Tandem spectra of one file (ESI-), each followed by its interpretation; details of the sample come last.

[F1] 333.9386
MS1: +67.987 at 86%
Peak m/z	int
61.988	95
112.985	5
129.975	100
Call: Reads as salt cluster ion (C4H4NO11Na4-). Observed at 12.0 min. Energy setting: 35.

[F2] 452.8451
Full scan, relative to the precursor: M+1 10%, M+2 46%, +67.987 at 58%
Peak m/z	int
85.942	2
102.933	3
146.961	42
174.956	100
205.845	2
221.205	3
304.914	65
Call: Likely inorganic or metal-containing ion. Observed at 12.1 min. Energy setting: 35.

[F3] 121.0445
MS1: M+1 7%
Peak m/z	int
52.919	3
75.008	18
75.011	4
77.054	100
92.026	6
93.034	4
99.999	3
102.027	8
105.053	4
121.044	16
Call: Mass differences fit CO2 to 77.054. No confident formula. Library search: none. Observed at 12.2 min. Energy setting: 35.

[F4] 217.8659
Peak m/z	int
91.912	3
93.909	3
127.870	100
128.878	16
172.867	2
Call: Likely inorganic or metal-containing ion. Observed at 12.4 min. Energy setting: 35.

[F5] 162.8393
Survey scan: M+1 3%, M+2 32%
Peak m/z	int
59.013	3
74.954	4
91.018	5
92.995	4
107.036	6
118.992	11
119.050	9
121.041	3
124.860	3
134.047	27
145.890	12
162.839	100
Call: No confident formula. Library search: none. Observed at 14.8 min. Energy setting: 35.

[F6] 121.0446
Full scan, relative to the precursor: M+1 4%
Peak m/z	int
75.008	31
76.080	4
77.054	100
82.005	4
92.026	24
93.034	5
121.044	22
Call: Mass differences fit CO2 to 77.054. No confident formula. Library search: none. Observed at 12.8 min. Energy setting: 35.

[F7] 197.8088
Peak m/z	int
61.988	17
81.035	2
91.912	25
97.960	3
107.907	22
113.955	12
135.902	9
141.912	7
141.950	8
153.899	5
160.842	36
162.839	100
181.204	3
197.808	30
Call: Likely inorganic or metal-containing ion. Observed at 14.1 min. Energy setting: 35.

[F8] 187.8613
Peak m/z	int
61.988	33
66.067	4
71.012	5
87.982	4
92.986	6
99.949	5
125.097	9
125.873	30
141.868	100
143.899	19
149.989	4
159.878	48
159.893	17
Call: Likely inorganic or metal-containing ion. Observed at 14.0 min. Energy setting: 35.

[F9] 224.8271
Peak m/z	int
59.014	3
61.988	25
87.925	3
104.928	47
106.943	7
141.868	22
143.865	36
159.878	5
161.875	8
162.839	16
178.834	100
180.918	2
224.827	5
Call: Likely inorganic or metal-containing ion. Observed at 12.4 min. Energy setting: 35.

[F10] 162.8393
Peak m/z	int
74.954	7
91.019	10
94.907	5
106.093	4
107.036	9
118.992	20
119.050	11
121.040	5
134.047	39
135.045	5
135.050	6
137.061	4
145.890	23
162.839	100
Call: No confident formula. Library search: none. Observed at 13.5 min. Energy setting: 35.

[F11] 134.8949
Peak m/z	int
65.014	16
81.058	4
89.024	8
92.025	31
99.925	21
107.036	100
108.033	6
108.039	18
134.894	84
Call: No confident formula. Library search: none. The spectrum may be mixed. Observed at 12.2 min. Energy setting: 35.

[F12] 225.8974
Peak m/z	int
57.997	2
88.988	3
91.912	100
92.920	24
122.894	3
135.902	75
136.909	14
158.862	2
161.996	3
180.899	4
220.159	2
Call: Likely inorganic or metal-containing ion. Observed at 12.6 min. Energy setting: 35.

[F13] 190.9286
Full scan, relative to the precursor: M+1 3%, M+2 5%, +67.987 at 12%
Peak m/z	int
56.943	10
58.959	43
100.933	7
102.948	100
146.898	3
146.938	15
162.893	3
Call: Likely inorganic or metal-containing ion. Observed at 14.0 min. Energy setting: 35.

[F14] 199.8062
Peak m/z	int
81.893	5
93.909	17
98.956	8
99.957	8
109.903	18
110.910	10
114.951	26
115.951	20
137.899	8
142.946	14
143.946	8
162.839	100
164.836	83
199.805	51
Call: Likely inorganic or metal-containing ion. A better scan would help confirm this. Observed at 13.1 min. Energy setting: 35.

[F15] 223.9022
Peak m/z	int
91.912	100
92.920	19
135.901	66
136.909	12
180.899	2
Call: Likely inorganic or metal-containing ion. Observed at 13.9 min. Energy setting: 35.

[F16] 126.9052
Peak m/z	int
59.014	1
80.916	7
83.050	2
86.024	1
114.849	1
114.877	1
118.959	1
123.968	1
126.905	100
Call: No confident formula. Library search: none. Observed at 12.8 min. Energy setting: 35.

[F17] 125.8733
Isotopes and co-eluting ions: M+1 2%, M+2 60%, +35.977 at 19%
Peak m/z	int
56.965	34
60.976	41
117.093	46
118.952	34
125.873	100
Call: Likely inorganic or metal-containing ion. Observed at 13.8 min. Energy setting: 35.

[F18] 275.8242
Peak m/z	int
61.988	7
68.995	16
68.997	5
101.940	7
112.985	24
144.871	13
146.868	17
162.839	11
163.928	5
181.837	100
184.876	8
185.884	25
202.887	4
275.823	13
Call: Likely inorganic or metal-containing ion. Observed at 12.5 min. Energy setting: 35.

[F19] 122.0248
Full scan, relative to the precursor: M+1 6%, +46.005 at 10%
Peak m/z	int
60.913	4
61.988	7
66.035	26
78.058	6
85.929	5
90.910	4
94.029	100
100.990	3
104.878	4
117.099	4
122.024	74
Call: Ion C6H4NO2-, likely [M-H]- of C6H5NO2; structure open. A better scan would help confirm this. Observed at 14.9 min. Energy setting: 35.
Possible structures for C6H5NO2 [M-H]- (probability): 3-Hydroxyisonicotinaldehyde, O=Cc1ccncc1O 7%; 1H-pyrrole-2,5-dicarbaldehyde, O=Cc1ccc(C=O)[nH]1 4%; 4-oxo-1H-pyridine-2-carbaldehyde, O=Cc1cc(=O)cc[nH]1 3%; none of these 86%
Annotated peaks: 66.035 = C4H4N- (loss of C2O2); 94.029 = C5H4NO- (loss of CO); 122.024 = C6H4NO2- (precursor)

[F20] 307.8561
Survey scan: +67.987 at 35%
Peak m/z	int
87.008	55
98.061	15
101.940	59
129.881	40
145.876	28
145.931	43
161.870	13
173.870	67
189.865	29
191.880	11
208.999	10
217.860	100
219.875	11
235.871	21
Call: Likely inorganic or metal-containing ion. Observed at 14.3 min. Energy setting: 35.

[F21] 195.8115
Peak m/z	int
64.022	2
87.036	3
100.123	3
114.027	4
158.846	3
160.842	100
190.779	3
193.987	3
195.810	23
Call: Likely inorganic or metal-containing ion. A better scan would help confirm this. Observed at 14.5 min. Energy setting: 35.

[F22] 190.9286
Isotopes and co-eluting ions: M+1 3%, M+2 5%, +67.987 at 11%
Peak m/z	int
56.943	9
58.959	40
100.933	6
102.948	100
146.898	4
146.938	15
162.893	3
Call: Likely inorganic or metal-containing ion. Observed at 13.4 min. Energy setting: 35.

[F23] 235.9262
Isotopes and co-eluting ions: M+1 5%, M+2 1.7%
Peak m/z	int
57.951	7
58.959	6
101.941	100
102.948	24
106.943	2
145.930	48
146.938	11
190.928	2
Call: Likely inorganic or metal-containing ion. Observed at 12.6 min. Energy setting: 35.

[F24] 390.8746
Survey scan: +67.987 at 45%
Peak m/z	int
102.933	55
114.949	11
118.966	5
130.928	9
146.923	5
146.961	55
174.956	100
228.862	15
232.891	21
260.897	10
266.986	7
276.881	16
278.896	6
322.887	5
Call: Likely inorganic or metal-containing ion. Observed at 12.1 min. Energy setting: 35.

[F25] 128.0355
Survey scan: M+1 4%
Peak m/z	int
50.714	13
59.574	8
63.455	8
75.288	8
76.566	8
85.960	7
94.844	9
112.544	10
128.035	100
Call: Composition C5H6NO3-; not identified further. A better scan would help confirm this. Observed at 12.8 min. Energy setting: 35.

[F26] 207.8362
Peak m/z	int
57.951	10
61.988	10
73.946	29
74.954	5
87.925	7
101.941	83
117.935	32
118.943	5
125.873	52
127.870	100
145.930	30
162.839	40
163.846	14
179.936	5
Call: Likely inorganic or metal-containing ion. The spectrum may be mixed. Observed at 14.2 min. Energy setting: 35.

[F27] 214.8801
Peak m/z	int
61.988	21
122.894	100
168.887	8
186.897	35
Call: Likely inorganic or metal-containing ion. Observed at 12.4 min. Energy setting: 35.

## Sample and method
Source: Homo sapiens
Acquired on: Thermo Orbitrap Fusion Lumos Tribrid
Clinical group: leukemia
Material: pre-infusion CD19 CAR-T cells
Method: reversed-phase negative mode
This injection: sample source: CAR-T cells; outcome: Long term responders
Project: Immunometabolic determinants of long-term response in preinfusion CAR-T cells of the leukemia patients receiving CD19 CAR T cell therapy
